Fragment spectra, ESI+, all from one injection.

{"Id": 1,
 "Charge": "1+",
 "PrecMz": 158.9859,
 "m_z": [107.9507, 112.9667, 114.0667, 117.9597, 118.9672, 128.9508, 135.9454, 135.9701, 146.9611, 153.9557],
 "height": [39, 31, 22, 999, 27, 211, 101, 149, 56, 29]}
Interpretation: Reads as inorganic or metal-containing ion. (p = 0.80). Elutes at 11.6 min.

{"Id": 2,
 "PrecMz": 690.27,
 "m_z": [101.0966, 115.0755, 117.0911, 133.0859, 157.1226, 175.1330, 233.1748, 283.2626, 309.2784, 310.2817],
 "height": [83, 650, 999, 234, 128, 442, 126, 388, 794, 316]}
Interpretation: By mass alone: 157.1226 C9H17O2+, 133.0859 C6H13O3+, 117.0911 C6H13O2+, 115.0755 C6H11O2+, 101.0966 C6H13O+. Often a marker: 133.0859 (polyethylene glycol unit); isomers are possible. No formula scored well. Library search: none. Elutes at 8.9 min.

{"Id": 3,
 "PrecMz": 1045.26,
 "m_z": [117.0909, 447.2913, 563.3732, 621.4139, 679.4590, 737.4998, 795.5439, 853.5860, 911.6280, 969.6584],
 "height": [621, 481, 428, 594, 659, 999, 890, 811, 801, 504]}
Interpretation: By mass alone: 117.0909 C6H13O2+. No formula scored well. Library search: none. Elutes at 9.0 min.

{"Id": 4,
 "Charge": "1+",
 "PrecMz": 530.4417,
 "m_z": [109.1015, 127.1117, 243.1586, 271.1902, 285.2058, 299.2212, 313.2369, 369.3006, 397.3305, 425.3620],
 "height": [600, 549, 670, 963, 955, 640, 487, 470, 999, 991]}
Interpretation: By mass alone: 127.1117 C8H15O+, 109.1015 C8H13+. No formula scored well. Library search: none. Elutes at 8.5 min.

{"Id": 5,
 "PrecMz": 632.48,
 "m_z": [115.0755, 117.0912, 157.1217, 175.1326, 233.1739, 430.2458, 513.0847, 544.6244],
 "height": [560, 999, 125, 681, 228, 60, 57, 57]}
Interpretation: By mass alone: 117.0912 C6H13O2+, 115.0755 C6H11O2+. No formula scored well. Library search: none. Elutes at 10.6 min.

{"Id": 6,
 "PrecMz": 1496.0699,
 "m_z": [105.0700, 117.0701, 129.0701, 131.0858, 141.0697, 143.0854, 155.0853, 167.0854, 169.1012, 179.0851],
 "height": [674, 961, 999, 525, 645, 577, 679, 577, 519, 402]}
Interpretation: By mass alone: 169.1012 C13H13+, 155.0853 C12H11+, 143.0854 C11H11+, 141.0697 C11H9+, 131.0858 C10H11+, 129.0701 C10H9+, 117.0701 C9H9+, 105.0700 C8H9+. No formula scored well. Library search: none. Elutes at 7.8 min.

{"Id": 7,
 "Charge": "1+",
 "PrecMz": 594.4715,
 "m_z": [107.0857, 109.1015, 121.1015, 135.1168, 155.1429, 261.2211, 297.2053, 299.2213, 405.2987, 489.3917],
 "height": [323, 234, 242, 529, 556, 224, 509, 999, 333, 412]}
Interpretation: By mass alone: 155.1429 C10H19O+, 135.1168 C10H15+, 109.1015 C8H13+, 107.0857 C8H11+. No formula scored well. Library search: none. Elutes at 8.5 min.

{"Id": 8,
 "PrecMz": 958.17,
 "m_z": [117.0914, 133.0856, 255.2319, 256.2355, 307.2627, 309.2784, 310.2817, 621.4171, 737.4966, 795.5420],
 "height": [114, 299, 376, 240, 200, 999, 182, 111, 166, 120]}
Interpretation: By mass alone: 133.0856 C6H13O3+, 117.0914 C6H13O2+. Often a marker: 133.0856 (polyethylene glycol unit); isomers are possible. No formula scored well. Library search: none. Elutes at 8.6 min.

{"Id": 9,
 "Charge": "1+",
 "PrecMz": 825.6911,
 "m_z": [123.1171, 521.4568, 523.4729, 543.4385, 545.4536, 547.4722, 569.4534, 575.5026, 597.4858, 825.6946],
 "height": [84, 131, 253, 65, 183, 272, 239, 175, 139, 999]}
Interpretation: By mass alone: 123.1171 C9H15+. No formula scored well. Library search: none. Elutes at 10.9 min.

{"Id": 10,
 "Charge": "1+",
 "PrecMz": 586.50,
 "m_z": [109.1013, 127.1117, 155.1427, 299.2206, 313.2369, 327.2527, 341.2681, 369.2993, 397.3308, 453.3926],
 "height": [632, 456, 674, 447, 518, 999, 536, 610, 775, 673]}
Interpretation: By mass alone: 155.1427 C10H19O+, 127.1117 C8H15O+, 109.1013 C8H13+. No formula scored well. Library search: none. Elutes at 9.0 min.

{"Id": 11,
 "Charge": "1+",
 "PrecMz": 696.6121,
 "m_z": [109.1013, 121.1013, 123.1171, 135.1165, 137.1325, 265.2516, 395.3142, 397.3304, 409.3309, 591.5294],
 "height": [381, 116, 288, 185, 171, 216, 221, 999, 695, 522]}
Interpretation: By mass alone: 137.1325 C10H17+, 135.1165 C10H15+, 123.1171 C9H15+, 109.1013 C8H13+. No formula scored well. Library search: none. Elutes at 10.7 min.

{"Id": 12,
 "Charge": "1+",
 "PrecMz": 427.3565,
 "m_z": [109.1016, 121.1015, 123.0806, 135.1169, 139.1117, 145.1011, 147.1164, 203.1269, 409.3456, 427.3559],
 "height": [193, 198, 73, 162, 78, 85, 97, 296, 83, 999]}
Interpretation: By mass alone: 147.1164 C11H15+, 145.1011 C11H13+, 139.1117 C9H15O+, 135.1169 C10H15+, 123.0806 C8H11O+, 109.1016 C8H13+. No formula scored well. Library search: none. Elutes at 8.3 min.

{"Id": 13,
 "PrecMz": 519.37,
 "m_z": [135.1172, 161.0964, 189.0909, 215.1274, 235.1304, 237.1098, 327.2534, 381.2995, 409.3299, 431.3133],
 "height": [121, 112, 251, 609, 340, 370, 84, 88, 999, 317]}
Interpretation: By mass alone: 135.1172 C10H15+. No formula scored well. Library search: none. Elutes at 8.2 min.

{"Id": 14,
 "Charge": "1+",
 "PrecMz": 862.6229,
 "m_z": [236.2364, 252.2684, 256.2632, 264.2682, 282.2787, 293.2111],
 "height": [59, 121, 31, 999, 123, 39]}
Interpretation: No formula scored well. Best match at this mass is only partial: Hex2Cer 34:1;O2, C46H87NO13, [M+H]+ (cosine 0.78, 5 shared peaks). Elutes at 7.9 min.

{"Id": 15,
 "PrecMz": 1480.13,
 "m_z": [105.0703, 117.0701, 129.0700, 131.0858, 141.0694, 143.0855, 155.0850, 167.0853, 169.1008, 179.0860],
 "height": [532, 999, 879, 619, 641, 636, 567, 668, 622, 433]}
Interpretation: By mass alone: 169.1008 C13H13+, 155.0850 C12H11+, 143.0855 C11H11+, 141.0694 C11H9+, 131.0858 C10H11+, 129.0700 C10H9+, 117.0701 C9H9+, 105.0703 C8H9+. No formula scored well. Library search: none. Elutes at 7.8 min.

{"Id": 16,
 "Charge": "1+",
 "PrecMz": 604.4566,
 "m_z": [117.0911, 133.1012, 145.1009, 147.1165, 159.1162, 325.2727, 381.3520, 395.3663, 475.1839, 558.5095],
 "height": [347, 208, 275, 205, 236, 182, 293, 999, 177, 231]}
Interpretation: By mass alone: 147.1165 C11H15+, 145.1009 C11H13+, 133.1012 C10H13+, 117.0911 C6H13O2+. No formula scored well. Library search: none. Elutes at 8.2 min.

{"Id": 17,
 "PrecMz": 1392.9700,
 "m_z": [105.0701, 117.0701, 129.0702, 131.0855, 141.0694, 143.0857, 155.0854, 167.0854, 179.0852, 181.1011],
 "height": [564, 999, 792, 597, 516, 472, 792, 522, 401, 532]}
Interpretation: By mass alone: 155.0854 C12H11+, 143.0857 C11H11+, 141.0694 C11H9+, 131.0855 C10H11+, 129.0702 C10H9+, 117.0701 C9H9+, 105.0701 C8H9+. No formula scored well. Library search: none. Elutes at 7.9 min.

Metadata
Listed for the study as a whole: Homo sapiens, Felis catus
Instrument: qExactive
Method: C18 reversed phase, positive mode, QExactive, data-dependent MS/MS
Extract: 70% methanol swab extract
Project: Fermentation Festival Samples GNPS
Keywords: Fermentation
